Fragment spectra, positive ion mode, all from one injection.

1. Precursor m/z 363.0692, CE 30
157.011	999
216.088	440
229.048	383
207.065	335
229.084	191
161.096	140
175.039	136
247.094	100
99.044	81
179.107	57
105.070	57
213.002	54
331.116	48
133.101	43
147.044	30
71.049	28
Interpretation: [M+Na]+ of C15H16O9, probably Sinapoyl malate, COc1cc(C=CC(=O)OC(CC(=O)O)C(=O)O)cc(OC)c1O. Estimated probability 0.77. The spectrum may be mixed. RT 6.4 min.
Ranked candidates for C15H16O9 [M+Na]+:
Sinapoyl malate, COc1cc(C=CC(=O)OC(CC(=O)O)C(=O)O)cc(OC)c1O, p=0.77
something else, p=0.23
Fragment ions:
99.044 C5H7O2+
105.070 C8H9+
133.101 C10H13+
157.011 C4H6NaO5+
161.096 C11H13O+
175.039 C10H7O3+ loss of C5H9NaO6
179.107 C11H15O2+ loss of C4HNaO7
207.065 C11H11O4+ from *C(=O)C=Cc1cc(OC)c(O)c(OC)c1
213.002 C6H6NaO7+ loss of C9H10O2
229.048 C11H10NaO4+ loss of C4H6O5
229.084 C12H14NaO3+ loss of C3H2O6
247.094 C12H16NaO4+ loss of C3O5

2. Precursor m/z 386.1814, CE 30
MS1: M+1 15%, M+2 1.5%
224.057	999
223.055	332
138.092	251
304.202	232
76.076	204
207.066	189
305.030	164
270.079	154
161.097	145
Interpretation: Ion formula C18H28NO8+; adduct and structure open. This scan alone may not settle the call. RT 6.5 min.

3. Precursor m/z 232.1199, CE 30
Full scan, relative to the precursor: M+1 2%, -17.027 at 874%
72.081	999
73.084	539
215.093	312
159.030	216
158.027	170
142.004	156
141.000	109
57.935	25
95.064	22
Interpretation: Mass differences fit NH3 to 215.093. By mass alone: 72.081 C4H10N+. RT 6.5 min.

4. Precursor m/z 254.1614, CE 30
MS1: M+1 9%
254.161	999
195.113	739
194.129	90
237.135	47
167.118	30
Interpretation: Tentatively Verpacamide A, NC(N)=NCCCC1NC(=O)C2CCCN2C1=O or a related isomer (C11H19N5O2, [M+H]+). Estimated probability 0.60. RT 6.5 min.
Ranked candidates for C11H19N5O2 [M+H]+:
Verpacamide A, NC(N)=NCCCC1NC(=O)C2CCCN2C1=O, p=0.60
something else, p=0.40
Fragment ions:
167.118 C9H15N2O+ loss of C2H5N3O
194.129 C10H16N3O+ loss of CH4N2O
195.113 C10H15N2O2+ loss of CH5N3
237.135 C11H17N4O2+ loss of NH3
254.161 C11H20N5O2+ precursor

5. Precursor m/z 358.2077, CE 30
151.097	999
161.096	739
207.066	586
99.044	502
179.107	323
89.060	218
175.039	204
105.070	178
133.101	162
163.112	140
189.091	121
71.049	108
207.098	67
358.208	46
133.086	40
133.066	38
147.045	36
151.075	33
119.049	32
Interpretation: By mass alone: 151.097 C6H15O4+, 133.101 C10H13+, 105.070 C8H9+, 99.044 C5H7O2+, 89.060 C4H9O2+, 71.049 C4H7O+. The spectrum may be mixed. RT 6.5 min.

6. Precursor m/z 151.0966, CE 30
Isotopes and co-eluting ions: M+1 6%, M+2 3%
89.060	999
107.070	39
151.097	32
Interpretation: Tentatively Triethylene glycol, OCCOCCOCCO or a related isomer (C6H14O4, [M+H]+). Estimated probability 0.53. RT 6.5 min.
Ranked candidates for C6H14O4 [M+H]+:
Triethylene glycol, OCCOCCOCCO, p=0.48
something else, p=0.52
Fragment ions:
89.060 C4H9O2+ loss of C2H6O2
151.097 C6H15O4+ precursor

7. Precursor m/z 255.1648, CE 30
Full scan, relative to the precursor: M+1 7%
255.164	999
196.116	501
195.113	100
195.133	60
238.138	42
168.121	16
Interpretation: Ion formula C11H20N5O2+; adduct and structure open. The selected precursor is its M+1 isotope peak. RT 6.5 min.

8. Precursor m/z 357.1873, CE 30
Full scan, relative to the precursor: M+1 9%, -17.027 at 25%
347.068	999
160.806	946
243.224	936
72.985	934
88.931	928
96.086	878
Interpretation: Ion formula C13H29N2O9+; adduct and structure open. Another ion of the same compound would help confirm this. Much of the strong signal is not assigned to this ion. RT 6.5 min.

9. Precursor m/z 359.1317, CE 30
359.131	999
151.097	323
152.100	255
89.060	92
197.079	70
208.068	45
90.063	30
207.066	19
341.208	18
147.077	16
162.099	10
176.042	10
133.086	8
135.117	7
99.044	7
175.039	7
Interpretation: By mass alone: 151.097 C6H15O4+, 147.077 C5H11N2O3+, 89.060 C4H9O2+. The spectrum may be mixed. RT 6.5 min.

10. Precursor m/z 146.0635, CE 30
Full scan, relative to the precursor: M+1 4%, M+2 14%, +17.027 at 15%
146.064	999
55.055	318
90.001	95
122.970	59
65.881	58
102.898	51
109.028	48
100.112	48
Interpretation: Tentative composition C6H12NOS+. Estimated probability 0.74. RT 6.5 min.
Fragment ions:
55.055 C4H7+ loss of C2H5NOS
90.001 C2H4NOS+ loss of C4H8
146.064 C6H12NOS+ precursor

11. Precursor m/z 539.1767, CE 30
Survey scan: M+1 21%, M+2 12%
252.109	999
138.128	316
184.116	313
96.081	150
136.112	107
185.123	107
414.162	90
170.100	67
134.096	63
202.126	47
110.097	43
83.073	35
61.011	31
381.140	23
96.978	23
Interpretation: Tentative composition C18H39N2O10S3+. Estimated probability 0.58. RT 6.6 min.
Ranked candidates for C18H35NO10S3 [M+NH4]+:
Glucocamelinin, C[S+]([O-])CCCCCCCCCCC(=NOS(=O)(=O)O)SC1OC(CO)C(O)C(O)C1O, p=0.43
something else, p=0.57
Fragment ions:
96.081 C6H10N+
110.097 C7H12N+
134.096 C9H12N+
136.112 C9H14N+
138.128 C9H16N+
170.100 C9H16NS+
184.116 C10H18NS+
202.126 C10H20NOS+
414.162 C16H32NO7S2+ loss of C2H7NO3S

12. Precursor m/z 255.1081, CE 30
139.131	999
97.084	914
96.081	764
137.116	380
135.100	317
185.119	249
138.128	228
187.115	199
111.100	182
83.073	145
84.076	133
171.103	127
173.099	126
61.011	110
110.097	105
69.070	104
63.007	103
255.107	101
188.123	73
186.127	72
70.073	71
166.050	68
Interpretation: By mass alone: 96.081 C6H10N+. RT 6.6 min.

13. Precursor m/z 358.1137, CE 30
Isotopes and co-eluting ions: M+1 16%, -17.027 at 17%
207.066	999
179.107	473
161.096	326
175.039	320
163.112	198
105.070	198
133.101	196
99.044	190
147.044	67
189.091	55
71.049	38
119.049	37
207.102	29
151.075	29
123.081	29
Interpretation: [M+NH4]+ of C15H16O9; best candidate, uncertain: Sinapoyl malate, COc1cc(C=CC(=O)OC(CC(=O)O)C(=O)O)cc(OC)c1O. Another ion of the same compound would help confirm this. Estimated probability 0.67. RT 6.6 min.
Fragment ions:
99.044 C5H7O2+
105.070 C8H9+
133.101 C10H13+
147.044 C9H7O2+
161.096 C11H13O+ loss of C4H7NO8
163.112 C11H15O+ loss of C4H5NO8
175.039 C10H7O3+ loss of C5H13NO6
179.107 C11H15O2+ loss of C4H5NO7
189.091 C12H13O2+ loss of C3H7NO7
207.066 C11H11O4+ loss of C4H9NO5

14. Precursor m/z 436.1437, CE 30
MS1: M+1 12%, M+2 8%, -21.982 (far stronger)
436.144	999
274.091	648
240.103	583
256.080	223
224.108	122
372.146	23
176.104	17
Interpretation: Ion C16H31NNaO7S2+, likely [M+Na]+ of C16H31NO7S2; structure open. Another ion of the same compound would help confirm this. Estimated probability 0.71. RT 6.6 min.
Fragment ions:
224.108 C10H19NNaOS+
240.103 C10H19NNaO2S+ loss of C6H12O5S
256.080 C10H19NNaOS2+ loss of C6H12O6
274.091 C10H21NNaO2S2+ loss of C6H10O5
436.144 C16H31NNaO7S2+ precursor

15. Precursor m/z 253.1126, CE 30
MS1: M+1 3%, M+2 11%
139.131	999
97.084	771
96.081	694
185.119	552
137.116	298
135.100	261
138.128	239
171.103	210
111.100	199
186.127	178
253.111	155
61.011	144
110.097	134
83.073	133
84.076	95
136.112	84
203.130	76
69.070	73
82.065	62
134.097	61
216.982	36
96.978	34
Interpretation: By mass alone: 138.128 C9H16N+, 136.112 C9H14N+, 134.097 C9H12N+, 110.097 C7H12N+, 96.081 C6H10N+, 82.065 C5H8N+, 69.070 C5H9+. RT 6.6 min.

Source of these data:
Organism: Arabidopsis thaliana
Acquired on: Thermo Q Exactive HF hybrid Orbitrap
Sample: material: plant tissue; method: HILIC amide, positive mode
Project: Arabidopsis Nit1 knockout metabolomics
